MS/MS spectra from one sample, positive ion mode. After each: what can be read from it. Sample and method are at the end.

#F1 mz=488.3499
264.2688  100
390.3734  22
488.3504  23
Probably CerP 26:1;O2, C26H52NO6P, as [M+H-H2O]+. Retention 12.8 min.
Peak formulas, by exact mass: 264.2688 C18H34N+ | 390.3734 C26H48NO+ loss of H3PO4 | 488.3504 C26H51NO5P+ (precursor)

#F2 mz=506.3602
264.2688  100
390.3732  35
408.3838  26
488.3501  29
Probably CerP 26:1;O2, C26H52NO6P, as [M+H]+. Retention 12.8 min.
Peak formulas, by exact mass: 264.2688 C18H34N+ | 408.3838 C26H50NO2+ loss of H3PO4 | 488.3501 C26H51NO5P+ loss of H2O

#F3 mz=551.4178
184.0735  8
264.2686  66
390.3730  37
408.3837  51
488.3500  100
Ion formula probably C28H60N2O6P+. Retention 12.9 min.
Peak formulas, by exact mass: 264.2686 C18H34N+ | 390.3730 C26H48NO+ | 408.3837 C26H50NO2+ | 488.3500 C26H51NO5P+ loss of C2H9NO
Chance of each structure for C28H56NO6P [M+NH4]+: CCCCCCCCCCCCCC=CC(O)C(COP(=O)(O)OCC)NC(=O)CCCCCCC (in silico), p=9% | none of these, p=91%

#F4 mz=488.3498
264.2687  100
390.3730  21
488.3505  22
Probably CerP 26:1;O2, C26H52NO6P, as [M+H-H2O]+. Retention 13.0 min.
Peak formulas, by exact mass: 264.2687 C18H34N+ | 390.3730 C26H48NO+ loss of H3PO4 | 488.3505 C26H51NO5P+ (precursor)

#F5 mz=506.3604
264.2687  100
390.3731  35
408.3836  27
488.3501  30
Probably CerP 26:1;O2, C26H52NO6P, as [M+H]+. Retention 13.0 min.
Peak formulas, by exact mass: 264.2687 C18H34N+ | 408.3836 C26H50NO2+ loss of H3PO4 | 488.3501 C26H51NO5P+ loss of H2O

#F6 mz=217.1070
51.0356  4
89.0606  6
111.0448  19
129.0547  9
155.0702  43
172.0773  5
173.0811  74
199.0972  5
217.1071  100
Tentatively Lactone G (AA-DEG), O=C1CCCCC(=O)OCCOCCO1 (C10H16O5, [M+H]+). A better scan would help confirm this. Retention 13.1 min.
Peak formulas, by exact mass: 89.0606 C4H9O2+ | 111.0448 C6H7O2+ | 129.0547 C6H9O3+ loss of C4H8O2 | 155.0702 C8H11O3+ loss of C2H6O2 | 173.0811 C8H13O4+ loss of C2H4O | 199.0972 C10H15O4+ loss of H2O | 217.1071 C10H17O5+ (precursor)
Chance of each structure for C10H16O5 [M+H]+: Lactone G (AA-DEG), O=C1CCCCC(=O)OCCOCCO1, p=58% | none of these, p=42%

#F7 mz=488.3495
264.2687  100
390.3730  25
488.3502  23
Probably CerP 26:1;O2, C26H52NO6P, as [M+H-H2O]+. Retention 13.1 min.
Peak formulas, by exact mass: 264.2687 C18H34N+ | 390.3730 C26H48NO+ loss of H3PO4 | 488.3502 C26H51NO5P+ (precursor)

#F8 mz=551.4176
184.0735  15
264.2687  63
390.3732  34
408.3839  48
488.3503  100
Ion formula probably C28H60N2O6P+. Retention 13.1 min.
Peak formulas, by exact mass: 264.2687 C18H34N+ | 390.3732 C26H48NO+ | 408.3839 C26H50NO2+ | 488.3503 C26H51NO5P+ loss of C2H9NO
Chance of each structure for C28H56NO6P [M+NH4]+: CCCCCCCCCCCCCC=CC(O)C(COP(=O)(O)OCC)NC(=O)CCCCCCC (in silico), p=9% | none of these, p=91%

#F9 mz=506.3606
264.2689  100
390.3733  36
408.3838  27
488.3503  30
Probably CerP 26:1;O2, C26H52NO6P, as [M+H]+. Retention 13.1 min.
Peak formulas, by exact mass: 264.2689 C18H34N+ | 408.3838 C26H50NO2+ loss of H3PO4 | 488.3503 C26H51NO5P+ loss of H2O

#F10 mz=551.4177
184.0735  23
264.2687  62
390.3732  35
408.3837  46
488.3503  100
Ion formula probably C28H60N2O6P+. Retention 13.3 min.
Peak formulas, by exact mass: 264.2687 C18H34N+ | 390.3732 C26H48NO+ | 408.3837 C26H50NO2+ | 488.3503 C26H51NO5P+ loss of C2H9NO
Chance of each structure for C28H56NO6P [M+NH4]+: CCCCCCCCCCCCCC=CC(O)C(COP(=O)(O)OCC)NC(=O)CCCCCCC (in silico), p=9% | none of these, p=91%

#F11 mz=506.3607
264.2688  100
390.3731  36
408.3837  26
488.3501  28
Probably CerP 26:1;O2, C26H52NO6P, as [M+H]+. Retention 13.3 min.
Peak formulas, by exact mass: 264.2688 C18H34N+ | 408.3837 C26H50NO2+ loss of H3PO4 | 488.3501 C26H51NO5P+ loss of H2O

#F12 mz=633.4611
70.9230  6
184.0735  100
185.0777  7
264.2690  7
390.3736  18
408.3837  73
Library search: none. Formula candidates: C33H66N2O7P+ (score 0.18, explains 90%). Retention 13.4 min.

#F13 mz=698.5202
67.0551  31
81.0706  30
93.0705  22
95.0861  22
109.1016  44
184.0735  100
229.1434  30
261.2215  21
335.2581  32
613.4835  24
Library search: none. Formula: undetermined. Low-mass fragments fit 109.1016 C8H13+, 95.0861 C7H11+, 93.0705 C7H9+, 81.0706 C6H9+. Retention 13.4 min.

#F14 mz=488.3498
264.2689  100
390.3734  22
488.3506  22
Probably CerP 26:1;O2, C26H52NO6P, as [M+H-H2O]+. Retention 13.5 min.
Peak formulas, by exact mass: 264.2689 C18H34N+ | 390.3734 C26H48NO+ loss of H3PO4 | 488.3506 C26H51NO5P+ (precursor)

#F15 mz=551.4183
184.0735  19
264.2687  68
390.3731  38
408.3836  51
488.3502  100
Ion formula probably C28H60N2O6P+. Retention 13.5 min.
Peak formulas, by exact mass: 264.2687 C18H34N+ | 390.3731 C26H48NO+ | 408.3836 C26H50NO2+ | 488.3502 C26H51NO5P+ loss of C2H9NO
Chance of each structure for C28H56NO6P [M+NH4]+: CCCCCCCCCCCCCC=CC(O)C(COP(=O)(O)OCC)NC(=O)CCCCCCC (in silico), p=9% | none of these, p=91%

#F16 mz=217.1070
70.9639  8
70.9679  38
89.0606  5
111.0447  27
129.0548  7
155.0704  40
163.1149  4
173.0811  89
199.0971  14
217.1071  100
Tentatively Lactone G (AA-DEG), O=C1CCCCC(=O)OCCOCCO1 (C10H16O5, [M+H]+). A better scan would help confirm this. Retention 13.6 min.
Peak formulas, by exact mass: 89.0606 C4H9O2+ | 111.0447 C6H7O2+ | 129.0548 C6H9O3+ loss of C4H8O2 | 155.0704 C8H11O3+ loss of C2H6O2 | 173.0811 C8H13O4+ loss of C2H4O | 199.0971 C10H15O4+ loss of H2O | 217.1071 C10H17O5+ (precursor)
Chance of each structure for C10H16O5 [M+H]+: Lactone G (AA-DEG), O=C1CCCCC(=O)OCCOCCO1, p=58% | none of these, p=42%

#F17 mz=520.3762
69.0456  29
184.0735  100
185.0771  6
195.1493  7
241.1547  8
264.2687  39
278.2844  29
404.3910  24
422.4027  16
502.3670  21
Tentatively the lipid CerP 27:1;O2 (C27H54NO6P, [M+H]+). Retention 13.6 min.
Peak formulas, by exact mass: 264.2687 C18H34N+ | 278.2844 C19H36N+ | 502.3670 C27H53NO5P+ loss of H2O

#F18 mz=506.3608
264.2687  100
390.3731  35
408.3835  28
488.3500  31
Probably CerP 26:1;O2, C26H52NO6P, as [M+H]+. Retention 13.7 min.
Peak formulas, by exact mass: 264.2687 C18H34N+ | 408.3835 C26H50NO2+ loss of H3PO4 | 488.3500 C26H51NO5P+ loss of H2O

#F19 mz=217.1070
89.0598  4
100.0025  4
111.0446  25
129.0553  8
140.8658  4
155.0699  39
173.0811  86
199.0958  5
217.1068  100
Tentatively Lactone G (AA-DEG), O=C1CCCCC(=O)OCCOCCO1 (C10H16O5, [M+H]+). A better scan would help confirm this. Retention 13.8 min.
Peak formulas, by exact mass: 89.0598 C4H9O2+ | 111.0446 C6H7O2+ | 129.0553 C6H9O3+ loss of C4H8O2 | 155.0699 C8H11O3+ loss of C2H6O2 | 173.0811 C8H13O4+ loss of C2H4O | 217.1068 C10H17O5+ (precursor)
Chance of each structure for C10H16O5 [M+H]+: Lactone G (AA-DEG), O=C1CCCCC(=O)OCCOCCO1, p=58% | none of these, p=42%

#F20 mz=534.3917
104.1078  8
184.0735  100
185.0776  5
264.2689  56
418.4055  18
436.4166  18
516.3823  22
Tentatively the lipid CerP 28:1;O2 (C28H56NO6P, [M+H]+). Retention 13.8 min.
Peak formulas, by exact mass: 104.1078 C5H14NO+ | 264.2689 C18H34N+ | 436.4166 C28H54NO2+ loss of H3PO4 | 516.3823 C28H55NO5P+ loss of H2O

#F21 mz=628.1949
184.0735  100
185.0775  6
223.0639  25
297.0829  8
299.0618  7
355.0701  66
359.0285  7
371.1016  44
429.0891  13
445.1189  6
Reads as siloxane background ion. A better scan would help confirm this. Retention 13.8 min.

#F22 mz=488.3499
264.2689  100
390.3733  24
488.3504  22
Probably CerP 26:1;O2, C26H52NO6P, as [M+H-H2O]+. Retention 13.8 min.
Peak formulas, by exact mass: 264.2689 C18H34N+ | 390.3733 C26H48NO+ loss of H3PO4 | 488.3504 C26H51NO5P+ (precursor)

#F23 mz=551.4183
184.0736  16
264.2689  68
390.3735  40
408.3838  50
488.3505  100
Ion formula probably C28H60N2O6P+. Retention 13.8 min.
Peak formulas, by exact mass: 264.2689 C18H34N+ | 390.3735 C26H48NO+ | 408.3838 C26H50NO2+ | 488.3505 C26H51NO5P+ loss of C2H9NO
Chance of each structure for C28H56NO6P [M+NH4]+: CCCCCCCCCCCCCC=CC(O)C(COP(=O)(O)OCC)NC(=O)CCCCCCC (in silico), p=9% | none of these, p=91%

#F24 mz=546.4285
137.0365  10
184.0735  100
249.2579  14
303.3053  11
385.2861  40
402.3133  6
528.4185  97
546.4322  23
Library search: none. Formula candidates: C30H61NO5P+ (score 0.56, explains 75%); C35H57NNaO2+ (score 0.10, explains 81%). Top candidate: [M+H]+ of C30H60NO5P. If C30H61NO5P+: fragment formulas: 528.4185 C30H59NO4P+, 402.3133 C22H45NO3P+, 385.2861 C22H42O3P+, 303.3053 C22H39+, 249.2579 C18H33+, 137.0365 C4H10O3P+. Losses from the precursor: H2O to 528.4185. Retention 13.9 min.

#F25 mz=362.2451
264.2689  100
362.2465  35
Ion formula probably C18H37NO4P+. Retention 13.9 min.
Peak formulas, by exact mass: 264.2689 C18H34N+ loss of H3PO4 | 362.2465 C18H37NO4P+ (precursor)

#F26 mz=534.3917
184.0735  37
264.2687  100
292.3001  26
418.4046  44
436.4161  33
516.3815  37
Tentatively the lipid CerP 28:1;O2 (C28H56NO6P, [M+H]+). Retention 14.0 min.
Peak formulas, by exact mass: 264.2687 C18H34N+ | 292.3001 C20H38N+ | 436.4161 C28H54NO2+ loss of H3PO4 | 516.3815 C28H55NO5P+ loss of H2O

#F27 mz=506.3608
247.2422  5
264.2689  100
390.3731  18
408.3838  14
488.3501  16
Probably CerP 26:1;O2, C26H52NO6P, as [M+H]+. Retention 14.0 min.
Peak formulas, by exact mass: 247.2422 C18H31+ | 264.2689 C18H34N+ | 408.3838 C26H50NO2+ loss of H3PO4 | 488.3501 C26H51NO5P+ loss of H2O

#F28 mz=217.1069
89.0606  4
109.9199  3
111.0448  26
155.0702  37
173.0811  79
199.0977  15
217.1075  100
Tentatively Lactone G (AA-DEG), O=C1CCCCC(=O)OCCOCCO1 (C10H16O5, [M+H]+). A better scan would help confirm this. Retention 14.1 min.
Peak formulas, by exact mass: 89.0606 C4H9O2+ | 111.0448 C6H7O2+ | 155.0702 C8H11O3+ loss of C2H6O2 | 173.0811 C8H13O4+ loss of C2H4O | 199.0977 C10H15O4+ loss of H2O | 217.1075 C10H17O5+ (precursor)
Chance of each structure for C10H16O5 [M+H]+: Lactone G (AA-DEG), O=C1CCCCC(=O)OCCOCCO1, p=58% | none of these, p=42%

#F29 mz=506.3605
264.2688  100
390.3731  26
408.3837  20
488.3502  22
Probably CerP 26:1;O2, C26H52NO6P, as [M+H]+. Retention 14.2 min.
Peak formulas, by exact mass: 264.2688 C18H34N+ | 408.3837 C26H50NO2+ loss of H3PO4 | 488.3502 C26H51NO5P+ loss of H2O

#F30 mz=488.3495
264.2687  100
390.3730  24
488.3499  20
Probably CerP 26:1;O2, C26H52NO6P, as [M+H-H2O]+. Retention 14.2 min.
Peak formulas, by exact mass: 264.2687 C18H34N+ | 390.3730 C26H48NO+ loss of H3PO4 | 488.3499 C26H51NO5P+ (precursor)

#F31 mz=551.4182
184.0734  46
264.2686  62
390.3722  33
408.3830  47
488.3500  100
Ion formula probably C28H60N2O6P+. Retention 14.2 min.
Peak formulas, by exact mass: 264.2686 C18H34N+ | 408.3830 C26H50NO2+ | 488.3500 C26H51NO5P+ loss of C2H9NO
Chance of each structure for C28H56NO6P [M+NH4]+: CCCCCCCCCCCCCC=CC(O)C(COP(=O)(O)OCC)NC(=O)CCCCCCC (in silico), p=9% | none of these, p=91%

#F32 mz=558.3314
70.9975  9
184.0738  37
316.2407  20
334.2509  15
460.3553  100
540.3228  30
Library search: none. Formula: undetermined. Losses from the precursor: H2O to 540.3228, H3PO4 to 460.3553. Retention 14.4 min.

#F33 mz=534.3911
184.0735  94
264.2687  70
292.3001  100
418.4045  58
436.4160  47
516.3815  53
Tentatively the lipid CerP 28:1;O2 (C28H56NO6P, [M+H]+). Retention 14.4 min.
Peak formulas, by exact mass: 264.2687 C18H34N+ | 292.3001 C20H38N+ | 436.4160 C28H54NO2+ loss of H3PO4 | 516.3815 C28H55NO5P+ loss of H2O

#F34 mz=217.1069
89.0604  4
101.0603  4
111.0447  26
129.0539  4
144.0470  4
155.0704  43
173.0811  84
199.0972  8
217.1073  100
Tentatively Lactone G (AA-DEG), O=C1CCCCC(=O)OCCOCCO1 (C10H16O5, [M+H]+). A better scan would help confirm this. Retention 14.5 min.
Peak formulas, by exact mass: 89.0604 C4H9O2+ | 101.0603 C5H9O2+ | 111.0447 C6H7O2+ | 155.0704 C8H11O3+ loss of C2H6O2 | 173.0811 C8H13O4+ loss of C2H4O | 199.0972 C10H15O4+ loss of H2O | 217.1073 C10H17O5+ (precursor)
Chance of each structure for C10H16O5 [M+H]+: Lactone G (AA-DEG), O=C1CCCCC(=O)OCCOCCO1, p=58% | none of these, p=42%

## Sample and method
Acquired on: Q Exactive
Study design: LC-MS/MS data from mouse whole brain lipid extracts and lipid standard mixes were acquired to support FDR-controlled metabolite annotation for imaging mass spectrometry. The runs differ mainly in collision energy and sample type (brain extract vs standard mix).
Sample: method: reverse phase LC, Q Exactive, positive mode; material: lipid standard mix; run type: standard
Data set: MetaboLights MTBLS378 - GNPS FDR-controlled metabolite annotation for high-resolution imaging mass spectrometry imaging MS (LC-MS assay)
Keywords: GNPS Metabolomics MetaboLights
Accession: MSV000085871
